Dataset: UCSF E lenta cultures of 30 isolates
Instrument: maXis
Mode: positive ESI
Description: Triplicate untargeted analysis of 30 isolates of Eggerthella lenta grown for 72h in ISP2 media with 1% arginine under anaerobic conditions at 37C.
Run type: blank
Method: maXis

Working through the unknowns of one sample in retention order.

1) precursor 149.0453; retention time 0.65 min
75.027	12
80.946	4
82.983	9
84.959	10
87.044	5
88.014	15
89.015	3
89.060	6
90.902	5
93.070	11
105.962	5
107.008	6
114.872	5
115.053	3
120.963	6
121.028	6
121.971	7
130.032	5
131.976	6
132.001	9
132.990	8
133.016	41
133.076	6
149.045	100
The ion is C6H13S2+. This scan alone may not settle the call.

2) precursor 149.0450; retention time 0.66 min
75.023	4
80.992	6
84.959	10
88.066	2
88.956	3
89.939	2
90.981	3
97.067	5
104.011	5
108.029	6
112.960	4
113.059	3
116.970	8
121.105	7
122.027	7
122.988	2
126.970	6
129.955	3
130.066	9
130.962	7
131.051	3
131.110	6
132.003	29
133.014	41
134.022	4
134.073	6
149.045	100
The ion is C6H13S2+. This scan alone may not settle the call.

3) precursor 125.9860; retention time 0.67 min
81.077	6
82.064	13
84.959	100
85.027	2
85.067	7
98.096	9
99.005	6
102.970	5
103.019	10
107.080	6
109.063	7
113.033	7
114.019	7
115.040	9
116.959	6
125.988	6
Reads as inorganic or metal-containing ion. This scan alone may not settle the call. (p = 0.77)

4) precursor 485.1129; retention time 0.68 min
137.100	3
138.935	2
139.003	2	C4H5F2OS+
144.944	3
146.967	2
161.096	2	C11H13O+
164.974	3
192.997	2	C9H5O3S+
197.079	3
207.032	3
208.035	4	C9H6F3NNa+
209.030	2	C8H5F3N2Na+
211.028	3
223.067	4
225.056	4
236.964	2
239.037	3
243.053	2
249.108	2
252.992	2
253.066	3
257.980	3
283.045	5	C14H7F3N2Na+
286.859	2
289.021	3
294.118	2
298.069	3
318.933	3
322.048	3
343.023	3
343.888	3
373.013	2
415.785	3
419.086	2
441.031	4
485.113	100	precursor
Tentative composition C23H21F3N2NaO3S+. This ion alone may not settle the call. (p = 0.79)

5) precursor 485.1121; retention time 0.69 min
139.009	2
158.991	2	C6H4FO2S+
167.060	1
195.093	1
198.113	1
209.029	1
213.085	1
223.067	3
225.068	2
225.097	2
226.039	2
227.038	3
237.112	2
240.024	2
241.069	1
250.964	1
281.054	1
283.039	1
284.053	1
300.072	1
315.150	2
320.115	1
324.985	2
330.988	1	C14H5F3NNaO2S+•
337.911	1
357.048	1
357.083	2
371.054	1
372.026	1
379.052	1
391.059	1
416.945	1
426.973	2
443.029	2
470.054	1
485.115	100	precursor
Tentative composition C23H21F3N2NaO3S+. This ion alone may not settle the call. (p = 0.75)

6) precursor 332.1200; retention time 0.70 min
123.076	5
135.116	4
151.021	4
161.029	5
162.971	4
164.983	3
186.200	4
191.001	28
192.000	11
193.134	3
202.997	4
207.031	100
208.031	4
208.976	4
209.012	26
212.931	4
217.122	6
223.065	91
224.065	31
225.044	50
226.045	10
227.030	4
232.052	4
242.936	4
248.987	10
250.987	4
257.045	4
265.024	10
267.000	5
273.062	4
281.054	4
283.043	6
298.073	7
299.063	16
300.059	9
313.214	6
Reads as siloxane background ion. (p = 0.95)

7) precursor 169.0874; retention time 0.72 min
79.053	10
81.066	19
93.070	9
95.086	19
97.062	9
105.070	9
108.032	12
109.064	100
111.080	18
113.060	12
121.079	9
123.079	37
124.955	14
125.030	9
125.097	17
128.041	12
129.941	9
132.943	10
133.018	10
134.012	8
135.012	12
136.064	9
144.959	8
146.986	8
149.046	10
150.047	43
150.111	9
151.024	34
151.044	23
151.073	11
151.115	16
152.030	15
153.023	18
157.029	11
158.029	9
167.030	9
Losses from the precursor: CO2 to 125.097, C2H2O3 to 95.086. Small ions: 125.097 C8H13O+, 105.070 C8H9+, 95.086 C7H11+, 93.070 C7H9+.

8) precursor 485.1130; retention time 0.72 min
130.986	3
155.884	3
191.051	3
195.962	2
207.031	6	C5H10F3O3S+
209.020	8
211.096	3
223.012	4
223.062	5
224.069	3
225.043	4
225.063	7
226.046	3
227.048	6
227.203	3
243.799	2
244.004	3
249.938	2
262.939	2
267.012	4
273.002	3
283.001	3
286.020	3
299.085	5
301.056	5
302.056	2
314.980	3
326.990	2	C15H6F2NaO3S+
362.017	3
374.935	4
392.892	3
426.992	3
427.971	2
431.089	2	C21H19F3NaO3S+ (C2H2N2 lost)
464.268	2
485.113	100	precursor
Tentative composition C23H21F3N2NaO3S+. This ion alone may not settle the call. (p = 0.87)

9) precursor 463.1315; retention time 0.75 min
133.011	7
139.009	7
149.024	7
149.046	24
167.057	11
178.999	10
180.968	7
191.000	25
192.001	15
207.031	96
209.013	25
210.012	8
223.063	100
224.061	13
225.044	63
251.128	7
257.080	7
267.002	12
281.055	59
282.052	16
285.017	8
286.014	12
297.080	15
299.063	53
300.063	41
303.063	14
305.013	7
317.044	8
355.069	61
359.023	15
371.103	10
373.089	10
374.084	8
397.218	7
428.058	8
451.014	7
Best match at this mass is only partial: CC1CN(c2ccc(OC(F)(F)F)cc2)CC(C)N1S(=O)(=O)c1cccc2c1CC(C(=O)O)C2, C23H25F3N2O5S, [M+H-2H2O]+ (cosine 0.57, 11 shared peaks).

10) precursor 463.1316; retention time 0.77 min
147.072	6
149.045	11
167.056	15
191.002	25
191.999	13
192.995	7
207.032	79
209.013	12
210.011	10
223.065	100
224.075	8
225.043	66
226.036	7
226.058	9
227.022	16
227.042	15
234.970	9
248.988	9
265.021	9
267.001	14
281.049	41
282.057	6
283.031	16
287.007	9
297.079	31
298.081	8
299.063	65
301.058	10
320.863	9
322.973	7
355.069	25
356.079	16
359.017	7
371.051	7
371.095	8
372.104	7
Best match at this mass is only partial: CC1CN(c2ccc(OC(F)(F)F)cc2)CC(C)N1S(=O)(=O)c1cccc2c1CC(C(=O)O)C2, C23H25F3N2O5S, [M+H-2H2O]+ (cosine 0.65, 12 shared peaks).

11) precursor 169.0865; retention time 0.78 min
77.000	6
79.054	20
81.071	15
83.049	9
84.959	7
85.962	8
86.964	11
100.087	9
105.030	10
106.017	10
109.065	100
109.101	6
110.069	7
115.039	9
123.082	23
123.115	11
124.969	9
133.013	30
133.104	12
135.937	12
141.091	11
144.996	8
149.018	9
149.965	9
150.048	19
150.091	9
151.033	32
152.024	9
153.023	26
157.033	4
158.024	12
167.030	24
Losses from the precursor: CO to 141.091, CH2O2 to 123.082, C2H4O2 to 109.065. Small ions: 123.082 C8H11O+, 115.039 C5H7O3+, 109.101 C8H13+, 81.071 C6H9+.

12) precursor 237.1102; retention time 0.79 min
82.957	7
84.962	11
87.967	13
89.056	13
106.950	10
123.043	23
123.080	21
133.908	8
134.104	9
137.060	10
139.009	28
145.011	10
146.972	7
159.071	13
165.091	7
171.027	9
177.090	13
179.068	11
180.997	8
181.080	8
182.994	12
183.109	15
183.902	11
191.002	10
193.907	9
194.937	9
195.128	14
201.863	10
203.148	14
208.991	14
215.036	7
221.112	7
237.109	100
Tentative composition C11H18NaO4+. This spectrum alone may not be enough to confirm it.

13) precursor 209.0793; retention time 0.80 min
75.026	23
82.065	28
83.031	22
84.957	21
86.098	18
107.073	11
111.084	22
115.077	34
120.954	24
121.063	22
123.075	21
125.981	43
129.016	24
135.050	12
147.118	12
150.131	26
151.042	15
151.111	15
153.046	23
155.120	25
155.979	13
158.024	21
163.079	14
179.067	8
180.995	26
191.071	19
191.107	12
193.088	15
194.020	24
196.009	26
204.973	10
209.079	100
No annotation.

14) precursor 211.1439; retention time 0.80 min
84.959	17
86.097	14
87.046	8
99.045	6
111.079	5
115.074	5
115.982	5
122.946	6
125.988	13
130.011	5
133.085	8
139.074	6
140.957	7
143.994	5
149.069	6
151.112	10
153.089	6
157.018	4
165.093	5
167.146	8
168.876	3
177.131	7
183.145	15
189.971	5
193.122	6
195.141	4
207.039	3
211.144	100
The ion is C11H19N2O2+. This scan alone may not settle the call.

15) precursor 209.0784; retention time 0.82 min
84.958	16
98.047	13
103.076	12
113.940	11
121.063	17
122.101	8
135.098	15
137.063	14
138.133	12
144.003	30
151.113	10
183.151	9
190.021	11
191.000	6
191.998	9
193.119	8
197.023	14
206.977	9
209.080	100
Tentative composition C9H14NaO4+. This ion alone may not settle the call.

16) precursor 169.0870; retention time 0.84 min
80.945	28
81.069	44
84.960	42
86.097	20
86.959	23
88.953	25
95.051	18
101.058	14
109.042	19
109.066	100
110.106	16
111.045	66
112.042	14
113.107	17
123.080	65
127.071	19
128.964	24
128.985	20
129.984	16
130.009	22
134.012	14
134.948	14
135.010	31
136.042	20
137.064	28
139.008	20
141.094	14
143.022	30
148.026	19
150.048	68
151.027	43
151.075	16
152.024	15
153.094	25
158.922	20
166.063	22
Losses from the precursor: H2O to 151.075, CH2O2 to 123.080, C2H4O2 to 109.066. Small ions: 81.069 C6H9+.
